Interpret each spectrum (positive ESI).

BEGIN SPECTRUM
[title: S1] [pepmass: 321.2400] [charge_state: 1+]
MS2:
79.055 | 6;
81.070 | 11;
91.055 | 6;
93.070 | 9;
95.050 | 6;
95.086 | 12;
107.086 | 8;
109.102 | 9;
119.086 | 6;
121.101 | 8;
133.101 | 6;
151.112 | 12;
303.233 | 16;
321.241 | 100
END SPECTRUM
Best ion formula, uncertain: C18H34NaO3+. The call may need more than this one scan. (p = 0.69). Observed at 753 s.
Peak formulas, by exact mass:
- 321.241 C18H34NaO3+ precursor
- 151.112 C10H15O+
- 133.101 C10H13+
- 121.101 C9H13+
- 119.086 C9H11+
- 109.102 C8H13+
- 107.086 C8H11+
- 95.086 C7H11+
- 95.050 C6H7O+
- 93.070 C7H9+
- 91.055 C7H7+
- 81.070 C6H9+
- 79.055 C6H7+

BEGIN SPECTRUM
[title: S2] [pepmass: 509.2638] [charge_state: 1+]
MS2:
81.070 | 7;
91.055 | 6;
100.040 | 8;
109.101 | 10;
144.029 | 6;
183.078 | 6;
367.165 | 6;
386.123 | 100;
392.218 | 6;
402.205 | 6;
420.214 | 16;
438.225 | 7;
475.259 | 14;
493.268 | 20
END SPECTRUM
[M+H]+ of C29H36N2O6; best candidate, uncertain: CC(=O)C1C(C)CC2C1C=CC1C3CC=CC(=O)NCCC(O)c4[nH]c(O)c(c4O)C(=O)C=CC3CC12. Some main peaks are unassigned, so the spectrum may be mixed. Observed at 752 s.

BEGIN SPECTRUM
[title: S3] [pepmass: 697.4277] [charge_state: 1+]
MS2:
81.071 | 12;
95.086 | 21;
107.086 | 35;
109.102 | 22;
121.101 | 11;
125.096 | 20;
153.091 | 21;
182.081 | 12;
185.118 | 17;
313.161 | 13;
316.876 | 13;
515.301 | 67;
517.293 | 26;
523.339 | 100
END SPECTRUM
Low-mass fragments fit 125.096 C8H13O+, 121.101 C9H13+, 107.086 C8H11+, 95.086 C7H11+. Observed at 754 s.

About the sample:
Acquired on: Q Exactive
Study design: Streptomyces scabiei 87.22 was grown on three media (modified MYM, YMS and OBA) and extracted with ethyl acetate. Medium-only controls were run alongside cultures to separate strain metabolites from medium background.
Sample: run type: medium control; extract: ethyl acetate; medium: modified YMS agar
Dataset: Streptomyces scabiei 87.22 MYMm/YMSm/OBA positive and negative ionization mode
